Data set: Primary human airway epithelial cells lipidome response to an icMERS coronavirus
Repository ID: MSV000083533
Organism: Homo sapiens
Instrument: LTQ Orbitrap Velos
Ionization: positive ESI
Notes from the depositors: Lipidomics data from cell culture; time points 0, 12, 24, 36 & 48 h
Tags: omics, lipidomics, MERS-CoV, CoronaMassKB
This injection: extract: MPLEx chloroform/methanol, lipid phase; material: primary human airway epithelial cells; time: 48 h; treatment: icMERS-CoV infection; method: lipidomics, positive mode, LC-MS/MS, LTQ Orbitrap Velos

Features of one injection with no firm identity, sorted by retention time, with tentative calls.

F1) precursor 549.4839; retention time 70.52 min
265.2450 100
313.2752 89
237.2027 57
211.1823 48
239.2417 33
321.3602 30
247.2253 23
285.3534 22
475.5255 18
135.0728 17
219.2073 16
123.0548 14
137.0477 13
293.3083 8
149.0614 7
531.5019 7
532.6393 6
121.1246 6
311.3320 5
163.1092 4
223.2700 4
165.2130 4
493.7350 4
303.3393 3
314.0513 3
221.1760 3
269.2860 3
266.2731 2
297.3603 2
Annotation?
The ion is C35H65O4+. A better scan would help confirm this.

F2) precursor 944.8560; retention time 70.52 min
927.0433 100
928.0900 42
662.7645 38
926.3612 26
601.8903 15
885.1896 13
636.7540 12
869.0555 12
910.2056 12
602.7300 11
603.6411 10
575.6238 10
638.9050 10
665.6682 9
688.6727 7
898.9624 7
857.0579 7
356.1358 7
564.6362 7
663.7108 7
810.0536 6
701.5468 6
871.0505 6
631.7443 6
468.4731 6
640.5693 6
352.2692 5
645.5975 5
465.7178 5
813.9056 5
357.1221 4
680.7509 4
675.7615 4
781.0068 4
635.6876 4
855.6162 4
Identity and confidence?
Tentative composition C60H114NO6+. Some main peaks are unassigned, so the spectrum may be mixed.

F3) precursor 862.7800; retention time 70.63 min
563.5708 100 "C38H75O2+"
603.5972 30
577.6174 23
589.6089 21
845.8877 21
591.6310 13
575.6216 9
549.5845 8
617.6407 6
564.3358 4
845.0892 3
565.5764 2
535.5297 1
827.9313 1
593.6843 1
592.6693 1
What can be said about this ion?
Tentative composition C54H104NO6+.

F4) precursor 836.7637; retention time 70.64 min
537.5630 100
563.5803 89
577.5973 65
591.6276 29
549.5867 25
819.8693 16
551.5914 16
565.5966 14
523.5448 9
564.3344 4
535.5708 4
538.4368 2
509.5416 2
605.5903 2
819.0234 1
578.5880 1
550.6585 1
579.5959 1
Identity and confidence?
The ion is C52H102NO6+. A better scan would help confirm this.

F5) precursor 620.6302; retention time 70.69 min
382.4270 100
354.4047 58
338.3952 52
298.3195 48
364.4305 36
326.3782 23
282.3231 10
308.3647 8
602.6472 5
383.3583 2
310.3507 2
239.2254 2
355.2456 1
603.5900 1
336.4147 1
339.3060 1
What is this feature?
The ion is C41H82NO2+. A better scan would help confirm this. Some main peaks are unassigned, so the spectrum may be mixed.

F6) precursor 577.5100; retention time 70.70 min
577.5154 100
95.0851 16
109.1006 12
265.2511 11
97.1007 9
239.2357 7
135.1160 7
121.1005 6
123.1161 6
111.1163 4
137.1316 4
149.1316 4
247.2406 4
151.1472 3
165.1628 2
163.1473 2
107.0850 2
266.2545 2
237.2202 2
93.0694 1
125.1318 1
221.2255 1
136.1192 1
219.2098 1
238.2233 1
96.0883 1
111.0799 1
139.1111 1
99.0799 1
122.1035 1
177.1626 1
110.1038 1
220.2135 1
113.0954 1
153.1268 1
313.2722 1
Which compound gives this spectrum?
Low-mass fragments fit 165.1628 C12H21+, 163.1473 C12H19+, 151.1472 C11H19+, 149.1316 C11H17+, 139.1111 C9H15O+, 137.1316 C10H17+, 135.1160 C10H15+, 125.1318 C9H17+, 123.1161 C9H15+, 121.1005 C9H13+, 111.1163 C8H15+, 111.0799 C7H11O+, 109.1006 C8H13+, 107.0850 C8H11+, 99.0799 C6H11O+, 97.1007 C7H13+, 95.0851 C7H11+, 93.0694 C7H9+. No confident formula. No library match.

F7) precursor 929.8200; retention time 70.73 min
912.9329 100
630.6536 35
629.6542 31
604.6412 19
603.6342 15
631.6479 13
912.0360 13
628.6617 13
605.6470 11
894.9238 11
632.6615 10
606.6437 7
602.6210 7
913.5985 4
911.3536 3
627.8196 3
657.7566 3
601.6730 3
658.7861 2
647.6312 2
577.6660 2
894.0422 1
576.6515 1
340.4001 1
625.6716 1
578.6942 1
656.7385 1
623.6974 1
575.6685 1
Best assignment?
Tentative composition C58H109N2O6+. This ion alone may not settle the call.

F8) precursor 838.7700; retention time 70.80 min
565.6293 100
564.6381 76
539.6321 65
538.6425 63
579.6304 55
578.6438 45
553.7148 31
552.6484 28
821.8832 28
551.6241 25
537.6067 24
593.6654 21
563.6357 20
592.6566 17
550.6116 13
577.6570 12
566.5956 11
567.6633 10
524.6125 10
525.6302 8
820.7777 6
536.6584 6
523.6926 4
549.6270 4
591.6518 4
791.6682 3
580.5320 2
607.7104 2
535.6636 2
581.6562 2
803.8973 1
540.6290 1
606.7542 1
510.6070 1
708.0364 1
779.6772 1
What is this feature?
Tentative composition C52H102NO6+. What was isolated is the M+2 isotope of that ion.

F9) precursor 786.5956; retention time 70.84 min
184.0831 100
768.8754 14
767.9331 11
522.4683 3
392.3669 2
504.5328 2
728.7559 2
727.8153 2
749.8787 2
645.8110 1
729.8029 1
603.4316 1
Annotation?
Tentative composition C44H85NO8P+. A better scan would help confirm this.

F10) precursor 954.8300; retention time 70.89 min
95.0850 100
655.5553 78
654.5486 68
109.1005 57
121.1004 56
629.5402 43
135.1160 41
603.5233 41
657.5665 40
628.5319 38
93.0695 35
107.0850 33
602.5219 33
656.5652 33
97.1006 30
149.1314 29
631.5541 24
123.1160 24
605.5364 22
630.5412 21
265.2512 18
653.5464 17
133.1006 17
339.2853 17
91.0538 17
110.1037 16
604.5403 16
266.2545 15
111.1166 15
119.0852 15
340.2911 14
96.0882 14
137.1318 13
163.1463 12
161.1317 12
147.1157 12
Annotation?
Tentative composition C61H110NO6+. What was isolated is the M+2 isotope of that ion.

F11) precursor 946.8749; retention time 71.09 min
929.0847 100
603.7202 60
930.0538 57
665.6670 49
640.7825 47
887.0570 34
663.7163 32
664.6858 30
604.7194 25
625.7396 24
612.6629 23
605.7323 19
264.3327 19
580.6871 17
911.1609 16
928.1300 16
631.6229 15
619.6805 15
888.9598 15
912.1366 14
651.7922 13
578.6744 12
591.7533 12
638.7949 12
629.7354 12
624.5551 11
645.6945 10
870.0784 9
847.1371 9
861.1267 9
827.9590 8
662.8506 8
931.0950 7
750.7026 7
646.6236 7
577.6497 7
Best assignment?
Tentative composition C60H116NO6+.

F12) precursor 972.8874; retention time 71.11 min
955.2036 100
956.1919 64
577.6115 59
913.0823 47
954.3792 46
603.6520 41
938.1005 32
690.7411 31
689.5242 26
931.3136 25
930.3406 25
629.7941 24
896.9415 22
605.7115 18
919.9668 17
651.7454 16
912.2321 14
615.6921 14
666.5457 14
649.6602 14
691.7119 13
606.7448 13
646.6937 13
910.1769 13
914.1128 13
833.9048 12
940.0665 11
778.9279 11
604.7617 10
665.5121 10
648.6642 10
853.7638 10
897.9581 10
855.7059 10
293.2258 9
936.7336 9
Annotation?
Tentative composition C62H118NO6+.

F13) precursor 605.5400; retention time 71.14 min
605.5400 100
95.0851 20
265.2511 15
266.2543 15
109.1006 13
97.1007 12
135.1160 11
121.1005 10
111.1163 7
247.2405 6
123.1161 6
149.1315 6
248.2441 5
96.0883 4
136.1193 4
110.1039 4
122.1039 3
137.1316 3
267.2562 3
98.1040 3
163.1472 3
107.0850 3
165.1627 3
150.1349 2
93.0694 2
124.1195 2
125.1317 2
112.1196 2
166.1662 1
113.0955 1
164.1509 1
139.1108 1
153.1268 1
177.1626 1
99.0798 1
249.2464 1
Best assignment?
Low-mass fragments fit 165.1627 C12H21+, 163.1472 C12H19+, 153.1268 C10H17O+, 149.1315 C11H17+, 137.1316 C10H17+, 135.1160 C10H15+, 125.1317 C9H17+, 123.1161 C9H15+, 121.1005 C9H13+, 111.1163 C8H15+, 109.1006 C8H13+, 107.0850 C8H11+, 97.1007 C7H13+, 95.0851 C7H11+, 93.0694 C7H9+. No confident formula. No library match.

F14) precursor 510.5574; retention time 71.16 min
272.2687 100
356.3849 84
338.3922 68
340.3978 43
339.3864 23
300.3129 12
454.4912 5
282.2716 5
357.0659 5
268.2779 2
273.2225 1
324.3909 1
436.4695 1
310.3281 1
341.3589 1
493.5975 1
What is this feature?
The ion is C34H72NO+. A better scan would help confirm this.

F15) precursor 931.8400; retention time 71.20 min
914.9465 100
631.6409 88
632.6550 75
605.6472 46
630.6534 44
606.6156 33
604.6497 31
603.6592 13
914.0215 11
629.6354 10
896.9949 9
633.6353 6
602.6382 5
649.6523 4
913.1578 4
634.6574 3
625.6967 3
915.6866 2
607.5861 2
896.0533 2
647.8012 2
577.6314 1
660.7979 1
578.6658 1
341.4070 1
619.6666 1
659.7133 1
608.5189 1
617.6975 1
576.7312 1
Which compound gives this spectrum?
Tentative composition C58H111N2O6+. This ion alone may not settle the call.
